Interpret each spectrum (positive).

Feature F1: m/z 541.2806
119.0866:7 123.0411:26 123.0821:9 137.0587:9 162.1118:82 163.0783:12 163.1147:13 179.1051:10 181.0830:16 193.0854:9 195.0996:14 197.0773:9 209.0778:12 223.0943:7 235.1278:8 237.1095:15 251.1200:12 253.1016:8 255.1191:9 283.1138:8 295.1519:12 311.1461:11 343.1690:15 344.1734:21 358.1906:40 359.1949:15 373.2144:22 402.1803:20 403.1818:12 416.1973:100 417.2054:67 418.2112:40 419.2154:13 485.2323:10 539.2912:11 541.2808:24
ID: Fragments with one fitting formula: 162.1118 C7H16NO3+. Formula: undetermined. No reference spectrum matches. Observed at 6.0 min.

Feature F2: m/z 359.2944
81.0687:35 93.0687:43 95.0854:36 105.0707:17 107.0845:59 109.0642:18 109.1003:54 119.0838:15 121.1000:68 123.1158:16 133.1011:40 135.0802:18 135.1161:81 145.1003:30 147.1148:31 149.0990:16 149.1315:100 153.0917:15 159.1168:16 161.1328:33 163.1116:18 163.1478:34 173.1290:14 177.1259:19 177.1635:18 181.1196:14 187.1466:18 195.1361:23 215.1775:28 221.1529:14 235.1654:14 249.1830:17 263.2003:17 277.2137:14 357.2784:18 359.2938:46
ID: Tentatively Lithocholic acid, CC(CCC(=O)O)C1CCC2C3CCC4CC(O)CCC4(C)C3CCC12C (C24H40O3, [M+H-H2O]+). Observed at 6.2 min.
Peak assignments: 81.0687: C6H9+; 93.0687: C7H9+; 95.0854: C7H11+; 107.0845: C8H11+; 109.0642: C7H9O+; 109.1003: C8H13+; 123.1158: C9H15+; 133.1011: C10H13+; 135.0802: C9H11O+; 135.1161: C10H15+; 145.1003: C11H13+; 149.1315: C11H17+; 159.1168: C12H15+; 163.1116: C11H15O+; 163.1478: C12H19+; 177.1259: C12H17O+; 177.1635: C13H21+; 187.1466: C14H19+; 195.1361: C12H19O2+; 215.1775: C16H23+; 221.1529: C14H21O2+; 249.1830: C16H25O2+; 359.2938: C24H39O2+ (precursor)
Structure candidates for C24H40O3 [M+H-H2O]+, most likely first: Lithocholic acid, CC(CCC(=O)O)C1CCC2C3CCC4CC(O)CCC4(C)C3CCC12C 59%; CC(CCC(=O)O)C1CCC2C3CCC4CCCC(O)C4(C)C3CCC12C 4%; 7alpha-Hydroxy-5beta-cholan-24-oic Acid, CC(CCC(=O)O)C1CCC2C3C(O)CC4CCCCC4(C)C3CCC12C 3%; not listed 34%

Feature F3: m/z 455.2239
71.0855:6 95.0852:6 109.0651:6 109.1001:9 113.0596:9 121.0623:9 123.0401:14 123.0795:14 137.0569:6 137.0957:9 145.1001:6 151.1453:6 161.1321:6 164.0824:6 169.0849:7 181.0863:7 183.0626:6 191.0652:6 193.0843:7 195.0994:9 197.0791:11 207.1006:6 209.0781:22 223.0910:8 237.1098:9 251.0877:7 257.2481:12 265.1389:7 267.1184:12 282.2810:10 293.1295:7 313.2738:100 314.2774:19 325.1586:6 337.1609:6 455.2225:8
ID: Fragments with one fitting formula: 161.1321 C12H17+, 145.1001 C11H13+, 137.0957 C9H13O+, 113.0596 C6H9O2+, 109.1001 C8H13+, 95.0852 C7H11+, 71.0855 C5H11+. Formula: undetermined. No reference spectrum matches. Observed at 6.8 min.

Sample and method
Study organism: Homo sapiens
Instrument: maXis
Preparation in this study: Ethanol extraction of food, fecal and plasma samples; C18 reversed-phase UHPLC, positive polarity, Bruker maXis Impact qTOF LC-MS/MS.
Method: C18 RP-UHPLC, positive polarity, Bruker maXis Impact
Extract: ethanol
Study: CIAO C18-LC-MS/MS Positive Polarity
